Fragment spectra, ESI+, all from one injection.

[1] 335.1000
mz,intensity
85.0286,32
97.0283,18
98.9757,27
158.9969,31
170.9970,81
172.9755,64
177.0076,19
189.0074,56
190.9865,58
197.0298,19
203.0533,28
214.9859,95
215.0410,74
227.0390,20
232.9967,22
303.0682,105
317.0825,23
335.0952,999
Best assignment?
By mass alone: 85.0286 C4H5O2+. No confident formula. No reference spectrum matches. Retention 19 s.

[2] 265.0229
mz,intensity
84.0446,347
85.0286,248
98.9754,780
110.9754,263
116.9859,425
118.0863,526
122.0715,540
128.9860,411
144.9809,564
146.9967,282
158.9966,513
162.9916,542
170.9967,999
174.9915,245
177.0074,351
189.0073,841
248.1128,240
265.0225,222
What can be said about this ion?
Reads as calcium adduct ion (CaC7H13O8+). (p = 0.97). Retention 19 s.

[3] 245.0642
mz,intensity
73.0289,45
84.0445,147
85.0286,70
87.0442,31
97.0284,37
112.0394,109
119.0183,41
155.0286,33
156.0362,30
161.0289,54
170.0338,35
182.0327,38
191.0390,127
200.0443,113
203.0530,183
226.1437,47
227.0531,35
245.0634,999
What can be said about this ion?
Precursor loses H2O to 227.0531, C2H2O to 203.0530. By mass alone: 112.0394 C5H6NO2+, 87.0442 C4H7O2+, 85.0286 C4H5O2+, 84.0445 C4H6NO+, 73.0289 C3H5O2+. No confident formula. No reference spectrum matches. Retention 18 s.

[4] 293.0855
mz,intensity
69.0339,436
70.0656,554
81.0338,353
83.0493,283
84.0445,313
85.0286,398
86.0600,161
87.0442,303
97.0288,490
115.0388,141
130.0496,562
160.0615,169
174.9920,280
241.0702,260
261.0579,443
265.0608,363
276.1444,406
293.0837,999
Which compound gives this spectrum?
By mass alone: 130.0496 C5H8NO3+, 115.0388 C5H7O3+, 97.0288 C5H5O2+, 87.0442 C4H7O2+, 86.0600 C4H8NO+, 85.0286 C4H5O2+, 84.0445 C4H6NO+, 83.0493 C5H7O+, 81.0338 C5H5O+, 70.0656 C4H8N+, 69.0339 C4H5O+. Ranked ion formulas (unconfirmed): C10H14N4NaO5+ 0.10. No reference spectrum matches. Retention 20 s.

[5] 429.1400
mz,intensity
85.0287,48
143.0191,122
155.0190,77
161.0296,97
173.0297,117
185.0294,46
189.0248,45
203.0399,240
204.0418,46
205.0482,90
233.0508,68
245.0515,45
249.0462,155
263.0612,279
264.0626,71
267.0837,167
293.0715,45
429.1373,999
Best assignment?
Best ion formula, uncertain: C19H25O11+. A better scan would help confirm this. (p = 0.77). Retention 17 s.
Fragment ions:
429.1373 C19H25O11+ (precursor)
263.0612 C6H15O11+
249.0462 C5H13O11+
245.0515 C6H13O10+
233.0508 C5H13O10+
203.0399 C4H11O9+
189.0248 C3H9O9+
185.0294 C4H9O8+
173.0297 C3H9O8+
155.0190 C3H7O7+
143.0191 C2H7O7+
85.0287 C4H5O2+

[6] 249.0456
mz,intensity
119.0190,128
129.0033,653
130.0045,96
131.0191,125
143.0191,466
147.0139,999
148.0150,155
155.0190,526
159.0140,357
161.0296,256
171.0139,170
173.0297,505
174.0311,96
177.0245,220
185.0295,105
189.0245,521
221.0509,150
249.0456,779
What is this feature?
Precursor loses CO to 221.0509, C2H4O2 to 189.0245, CH2O2 + H2O to 185.0295. No confident formula. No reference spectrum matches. Retention 15 s.

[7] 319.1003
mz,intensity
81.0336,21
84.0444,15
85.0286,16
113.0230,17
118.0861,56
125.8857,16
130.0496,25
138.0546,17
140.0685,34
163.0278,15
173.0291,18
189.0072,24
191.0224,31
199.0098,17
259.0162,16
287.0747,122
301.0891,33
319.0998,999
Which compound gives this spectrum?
Best ion formula, uncertain: C11H20NaO9+. A better scan would help confirm this. Retention 20 s.

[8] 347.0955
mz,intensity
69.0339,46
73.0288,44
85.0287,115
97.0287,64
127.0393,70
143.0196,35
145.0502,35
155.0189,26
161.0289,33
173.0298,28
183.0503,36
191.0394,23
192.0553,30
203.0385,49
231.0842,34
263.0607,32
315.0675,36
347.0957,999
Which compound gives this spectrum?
Best ion formula, uncertain: C12H20NaO10+. A better scan would help confirm this. (p = 0.79). Retention 17 s.
Fragment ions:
347.0957 C12H20NaO10+ (precursor)
315.0675 C11H16NaO9+ loss of CH4O
231.0842 C8H16NaO6+
183.0503 C5H11O7+
173.0298 C3H9O8+
155.0189 C3H7O7+
145.0502 C6H9O4+
143.0196 C2H7O7+
127.0393 C6H7O3+
97.0287 C5H5O2+
85.0287 C4H5O2+
73.0288 C3H5O2+
69.0339 C4H5O+

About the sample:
Sample origin: Homo sapiens
Acquired on: Q Exactive
Time: day 5
Extract: ethanol-water (9:1)
Method: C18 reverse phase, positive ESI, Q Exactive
Material: arm skin swab
